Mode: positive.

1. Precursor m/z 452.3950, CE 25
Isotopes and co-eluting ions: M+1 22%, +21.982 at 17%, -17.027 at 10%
89.0605 [76] | 102.1284 [100] | 133.0863 [70] | 182.8651 [21] | 239.1494 [68] = C10H23O6+
Assignment: Ion formula probably C24H54NO6+. RT 1194 s.

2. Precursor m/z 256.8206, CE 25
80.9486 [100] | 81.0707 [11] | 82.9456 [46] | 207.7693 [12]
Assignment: Reads as inorganic or metal-containing ion. A better scan would help confirm this. RT 1195 s.

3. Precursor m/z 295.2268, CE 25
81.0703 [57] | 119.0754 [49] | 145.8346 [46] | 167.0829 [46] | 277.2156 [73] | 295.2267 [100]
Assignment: Ion formula probably C18H31O3+. The spectrum may be mixed. RT 1195 s.

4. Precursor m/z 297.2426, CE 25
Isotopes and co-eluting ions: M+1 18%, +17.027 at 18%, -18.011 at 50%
79.0551 [12] = C6H7+ | 81.0705 [33] = C6H9+ | 83.0863 [15] = C6H11+ | 85.1019 [13] = C6H13+ | 95.0860 [34] = C7H11+ | 113.0607 [11] = C6H9O2+ | 121.1017 [26] = C9H13+ | 123.1172 [16] = C9H15+ | 183.1739 [16] | 210.2120 [12] | 239.0272 [22] | 243.2098 [13] | 251.2377 [17] = C17H31O+ | 261.2228 [15] = C18H29O+ | 279.2312 [100] | 297.2427 [20] = C18H33O3+ precursor
Assignment: Composition C18H33O3+; not identified further. RT 1195 s.

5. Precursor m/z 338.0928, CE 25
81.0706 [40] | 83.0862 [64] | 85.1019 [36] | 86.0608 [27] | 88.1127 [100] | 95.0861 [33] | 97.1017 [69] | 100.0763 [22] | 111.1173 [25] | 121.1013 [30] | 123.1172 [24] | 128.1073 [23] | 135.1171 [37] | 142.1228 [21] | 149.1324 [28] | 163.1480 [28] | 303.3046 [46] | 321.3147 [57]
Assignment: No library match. No confident formula. By mass alone: 135.1171 C10H15+, 128.1073 C7H14NO+, 123.1172 C9H15+, 121.1013 C9H13+, 111.1173 C8H15+, 100.0763 C5H10NO+, 97.1017 C7H13+, 95.0861 C7H11+, 88.1127 C5H14N+, 86.0608 C4H8NO+, 85.1019 C6H13+, 83.0862 C6H11+, 81.0706 C6H9+. The spectrum may be mixed. RT 1196 s.

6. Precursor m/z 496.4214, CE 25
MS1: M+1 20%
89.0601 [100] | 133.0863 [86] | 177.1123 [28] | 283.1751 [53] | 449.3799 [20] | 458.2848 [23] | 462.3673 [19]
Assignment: C26H58NO7+; most likely C26H54O7 as [M+NH4]+. No structure assigned. RT 1196 s.
Ranked candidates for C26H54O7 [M+NH4]+: 3,6,9,12,15,18-Hexaoxadotriacontan-1-ol, CCCCCCCCCCCCCCOCCOCCOCCOCCOCCOCCO (30%); CCCCCCCCCCCCC(C)OCCOCCOCCOCCOCCOCCO (in silico) (7%); none of these (63%)

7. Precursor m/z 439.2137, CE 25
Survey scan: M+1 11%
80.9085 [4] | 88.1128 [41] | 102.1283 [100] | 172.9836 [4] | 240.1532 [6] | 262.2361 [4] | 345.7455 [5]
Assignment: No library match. No confident formula. By mass alone: 102.1283 C6H16N+, 88.1128 C5H14N+. RT 1197 s.

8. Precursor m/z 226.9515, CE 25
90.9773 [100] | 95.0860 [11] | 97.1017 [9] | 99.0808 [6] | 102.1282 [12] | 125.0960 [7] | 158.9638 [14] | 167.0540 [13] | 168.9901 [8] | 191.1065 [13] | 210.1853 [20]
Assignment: Likely salt cluster ion: C3HO4F3Na3+. The spectrum may be mixed. RT 1198 s.

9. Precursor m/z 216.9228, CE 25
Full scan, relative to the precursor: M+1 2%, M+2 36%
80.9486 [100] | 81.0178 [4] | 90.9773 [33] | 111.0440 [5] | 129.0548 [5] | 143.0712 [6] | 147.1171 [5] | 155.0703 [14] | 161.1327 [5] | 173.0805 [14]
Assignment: Likely salt cluster ion: C2H2O4ClNa4+. RT 1199 s.

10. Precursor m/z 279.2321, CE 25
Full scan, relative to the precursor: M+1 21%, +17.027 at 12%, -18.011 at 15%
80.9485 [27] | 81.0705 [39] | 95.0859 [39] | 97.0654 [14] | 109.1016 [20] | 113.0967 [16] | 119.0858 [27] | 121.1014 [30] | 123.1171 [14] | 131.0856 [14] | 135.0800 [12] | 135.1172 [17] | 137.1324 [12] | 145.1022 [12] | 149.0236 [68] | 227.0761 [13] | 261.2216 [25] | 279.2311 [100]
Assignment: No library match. No confident formula. Precursor loses H2O to 261.2216. By mass alone: 135.1172 C10H15+, 123.1171 C9H15+, 121.1014 C9H13+, 119.0858 C9H11+, 113.0967 C7H13O+, 109.1016 C8H13+, 97.0654 C6H9O+, 95.0859 C7H11+, 81.0705 C6H9+. RT 1200 s.

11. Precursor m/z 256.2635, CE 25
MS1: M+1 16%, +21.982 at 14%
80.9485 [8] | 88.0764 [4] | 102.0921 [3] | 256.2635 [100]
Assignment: Composition C16H34NO+; not identified further. RT 1200 s.

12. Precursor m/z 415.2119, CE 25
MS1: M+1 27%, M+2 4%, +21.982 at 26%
119.0859 [100] = C9H11+
Assignment: Ion formula probably C24H31O6+. RT 1200 s.
Ranked candidates for C24H30O6 [M+H]+: Dimethyldibenzylidene sorbitol, Cc1ccc(C2OC3COC(c4ccc(C)c(C)c4)OC3C(C(O)CO)O2)cc1C (11%); CCc1ccc(C2OC3COC(c4ccc(CC)cc4)OC3C(C(O)CO)O2)cc1 (6%); none of these (83%)

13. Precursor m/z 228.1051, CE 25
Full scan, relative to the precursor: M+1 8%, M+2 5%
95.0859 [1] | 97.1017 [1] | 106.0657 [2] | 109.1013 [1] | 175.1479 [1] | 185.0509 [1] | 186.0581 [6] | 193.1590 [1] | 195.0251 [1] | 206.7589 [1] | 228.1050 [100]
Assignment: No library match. No confident formula. Precursor loses C3H6 to 186.0581. By mass alone: 109.1013 C8H13+, 106.0657 C7H8N+, 97.1017 C7H13+, 95.0859 C7H11+. RT 1200 s.

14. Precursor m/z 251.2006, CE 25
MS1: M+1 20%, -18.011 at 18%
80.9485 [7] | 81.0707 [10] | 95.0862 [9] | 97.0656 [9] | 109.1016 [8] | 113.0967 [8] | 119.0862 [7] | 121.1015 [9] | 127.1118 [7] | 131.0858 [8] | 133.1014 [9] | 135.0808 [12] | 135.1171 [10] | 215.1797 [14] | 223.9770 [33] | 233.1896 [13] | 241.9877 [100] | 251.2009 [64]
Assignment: Composition C16H27O2+; not identified further. RT 1200 s.

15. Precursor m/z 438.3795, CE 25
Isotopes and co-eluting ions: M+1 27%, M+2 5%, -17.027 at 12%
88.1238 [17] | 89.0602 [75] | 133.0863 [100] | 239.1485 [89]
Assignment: Ion formula probably C23H52NO6+. RT 1201 s.
Ranked candidates for C23H48O6 [M+NH4]+: 2-[2-[2-[2-(2-tridecoxyethoxy)ethoxy]ethoxy]ethoxy]ethanol, CCCCCCCCCCCCCOCCOCCOCCOCCOCCO (17%); none of these (83%)

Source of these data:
Instrument: Thermo Q Exactive Orbitrap
Run type: pooled QC
Method: positive ion mode
Sample metadata: material: Renal cancer cells (RCC4); sample source: Renal cancer cells (RCC4) Factor Value[Ion; chromatography: Reversed phase; ACQUITY UPLC CSH C18 (150 x 2.1mm,1.7um)
Dataset: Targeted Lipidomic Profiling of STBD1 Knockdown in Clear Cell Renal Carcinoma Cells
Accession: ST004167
